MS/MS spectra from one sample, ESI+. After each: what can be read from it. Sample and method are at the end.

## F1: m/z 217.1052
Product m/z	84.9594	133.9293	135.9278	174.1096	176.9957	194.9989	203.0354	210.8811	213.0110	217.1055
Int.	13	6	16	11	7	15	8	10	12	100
Likely inorganic or metal-containing ion. This scan alone may not settle the call. tR 540 s.

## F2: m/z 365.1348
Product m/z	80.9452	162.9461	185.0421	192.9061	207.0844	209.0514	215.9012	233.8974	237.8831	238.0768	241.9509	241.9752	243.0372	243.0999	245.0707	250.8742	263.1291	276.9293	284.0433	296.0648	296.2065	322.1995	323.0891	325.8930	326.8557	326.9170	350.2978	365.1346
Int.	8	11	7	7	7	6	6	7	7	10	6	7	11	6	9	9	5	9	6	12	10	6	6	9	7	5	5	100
Ion formula C20H22NaO5+; adduct and structure open. This ion alone may not settle the call. tR 530 s.

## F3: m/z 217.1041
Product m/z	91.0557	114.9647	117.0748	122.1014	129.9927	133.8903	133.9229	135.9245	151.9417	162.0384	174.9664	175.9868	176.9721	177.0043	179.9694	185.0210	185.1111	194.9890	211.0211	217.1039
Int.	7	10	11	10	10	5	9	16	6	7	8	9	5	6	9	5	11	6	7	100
Likely inorganic or metal-containing ion. This scan alone may not settle the call. tR 533 s.

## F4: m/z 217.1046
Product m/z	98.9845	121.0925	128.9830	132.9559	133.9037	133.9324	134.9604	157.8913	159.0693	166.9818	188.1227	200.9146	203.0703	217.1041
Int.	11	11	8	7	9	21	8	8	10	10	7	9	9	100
Likely inorganic or metal-containing ion. This scan alone may not settle the call. tR 536 s.

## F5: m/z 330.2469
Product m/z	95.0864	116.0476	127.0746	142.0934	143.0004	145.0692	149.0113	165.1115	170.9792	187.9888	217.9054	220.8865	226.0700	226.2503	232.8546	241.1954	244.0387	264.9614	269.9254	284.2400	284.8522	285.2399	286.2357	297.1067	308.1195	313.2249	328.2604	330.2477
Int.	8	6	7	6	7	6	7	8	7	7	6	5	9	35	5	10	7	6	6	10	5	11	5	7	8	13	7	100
No confident formula. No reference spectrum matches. tR 540 s.

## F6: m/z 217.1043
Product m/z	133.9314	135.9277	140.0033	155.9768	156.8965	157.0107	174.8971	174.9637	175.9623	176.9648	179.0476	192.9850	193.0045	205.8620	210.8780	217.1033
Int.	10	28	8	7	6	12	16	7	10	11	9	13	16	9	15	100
Likely inorganic or metal-containing ion. This scan alone may not settle the call. tR 542 s.

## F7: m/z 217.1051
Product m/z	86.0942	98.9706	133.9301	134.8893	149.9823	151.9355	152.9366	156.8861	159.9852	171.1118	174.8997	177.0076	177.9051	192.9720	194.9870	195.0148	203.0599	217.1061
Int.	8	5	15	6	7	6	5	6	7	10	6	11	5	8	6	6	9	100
Likely inorganic or metal-containing ion. This scan alone may not settle the call. tR 539 s.

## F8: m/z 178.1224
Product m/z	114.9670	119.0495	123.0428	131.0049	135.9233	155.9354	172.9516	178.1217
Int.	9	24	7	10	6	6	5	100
Ion formula probably C11H16NO+. tR 534 s.

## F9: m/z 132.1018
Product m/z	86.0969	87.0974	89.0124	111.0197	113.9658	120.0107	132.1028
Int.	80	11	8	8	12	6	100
Tentatively Leucine, CC(C)CC(N)C(=O)O or a related isomer (C6H13NO2, [M+H]+). This scan alone may not settle the call. tR 531 s.
Peak assignments: 132.1028 C6H14NO2+ precursor | 86.0969 C5H12N+ loss of CH2O2
Candidates for C6H13NO2 [M+H]+, with the chance of each: Leucine, CC(C)CC(N)C(=O)O 0.57 | Isoleucine, CCC(C)C(N)C(=O)O 0.06 | none of these 0.37

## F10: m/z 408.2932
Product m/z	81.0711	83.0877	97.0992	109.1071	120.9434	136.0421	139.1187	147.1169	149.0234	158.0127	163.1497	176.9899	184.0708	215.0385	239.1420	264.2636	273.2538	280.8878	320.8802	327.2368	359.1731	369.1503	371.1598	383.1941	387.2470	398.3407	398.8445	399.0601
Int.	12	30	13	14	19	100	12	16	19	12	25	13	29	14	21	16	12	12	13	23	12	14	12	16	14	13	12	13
Ion formula C24H42NO2S+; adduct and structure open. This scan alone may not settle the call. Some main peaks are unassigned, so the spectrum may be mixed. tR 543 s.

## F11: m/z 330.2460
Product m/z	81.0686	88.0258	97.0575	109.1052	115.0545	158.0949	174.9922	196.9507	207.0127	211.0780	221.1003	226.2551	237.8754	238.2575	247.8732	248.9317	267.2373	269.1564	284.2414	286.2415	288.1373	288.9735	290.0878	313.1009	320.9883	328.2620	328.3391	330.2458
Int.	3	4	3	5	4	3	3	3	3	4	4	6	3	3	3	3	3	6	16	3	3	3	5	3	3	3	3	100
Precursor loses CH2O2 to 284.2414. No confident formula. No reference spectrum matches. tR 541 s.

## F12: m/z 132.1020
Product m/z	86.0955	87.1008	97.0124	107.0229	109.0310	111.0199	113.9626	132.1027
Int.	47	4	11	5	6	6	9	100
Tentatively Leucine, CC(C)CC(N)C(=O)O or a related isomer (C6H13NO2, [M+H]+). Likely class: Carboxylic acids and derivatives. This scan alone may not settle the call. tR 525 s.
Peak assignments: 132.1027 C6H14NO2+ precursor | 86.0955 C5H12N+ loss of CH2O2
Candidates for C6H13NO2 [M+H]+, with the chance of each: Leucine, CC(C)CC(N)C(=O)O 0.52 | Isoleucine, CCC(C)C(N)C(=O)O 0.06 | none of these 0.42

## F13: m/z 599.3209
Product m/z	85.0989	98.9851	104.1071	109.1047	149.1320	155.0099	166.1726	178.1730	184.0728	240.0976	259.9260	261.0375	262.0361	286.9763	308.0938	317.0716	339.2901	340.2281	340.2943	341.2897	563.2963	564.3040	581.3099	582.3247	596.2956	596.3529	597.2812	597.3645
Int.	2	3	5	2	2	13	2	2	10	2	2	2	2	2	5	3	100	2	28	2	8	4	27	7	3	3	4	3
Likely the lipid LPI 18:1 (C27H51O12P, [M+H]+). tR 522 s.
Peak assignments: 581.3099 C27H50O11P+ loss of H2O | 563.2963 C27H48O10P+ loss of 2 H2O | 339.2901 C21H39O3+ | 155.0099 C3H8O5P+

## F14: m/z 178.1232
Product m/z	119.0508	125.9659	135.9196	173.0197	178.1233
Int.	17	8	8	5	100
Ion formula probably C11H16NO+. This scan alone may not settle the call. tR 539 s.

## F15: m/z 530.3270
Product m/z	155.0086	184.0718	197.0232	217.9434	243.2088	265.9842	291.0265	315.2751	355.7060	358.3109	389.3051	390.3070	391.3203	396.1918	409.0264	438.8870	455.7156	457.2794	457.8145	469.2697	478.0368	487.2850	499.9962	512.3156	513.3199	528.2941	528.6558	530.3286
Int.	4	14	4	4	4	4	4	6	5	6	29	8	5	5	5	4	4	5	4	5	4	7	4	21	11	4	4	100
Ion formula probably C27H49NO7P+. This scan alone may not settle the call. tR 528 s.

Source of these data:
Source: Mus musculus
Mass spectrometer: maXis
Health: autism spectrum disorder model
Project: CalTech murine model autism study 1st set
